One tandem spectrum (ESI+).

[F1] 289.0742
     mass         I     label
 180.0779         4
 182.0984         5
 207.0922        64 C14H11N2+ (CH3ClO2 lost)
 208.0986        52
 209.1080       100 C14H13N2+ (CHClO2 lost)
 210.1127        13
 235.0881         5 C15H11N2O+ (H3ClO lost)
 243.0706        41
 244.0771         9
 245.0638        11
 253.0965        16
 289.0745        97 C15H14ClN2O2+ precursor
Interpretation: Tentative composition C15H14ClN2O2+. Observed at 224 s.

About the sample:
Mass spectrometer: maXis
Preparation in this study: Fatty acids chemically coupled to amines; crude mixtures analysed by LC-MS/MS on a Bruker maXis Q-ToF in positive mode, Kinetex polar C18 column, water/acetonitrile with 0.1% formic acid gradient.
Run type: standard
Method: LC-MS/MS positive mode, maXis Q-ToF
Material: synthetic N-acyl amide mixture from C10:0 fatty acid
Project: Synthetic mixtures of acyl amides
Accession: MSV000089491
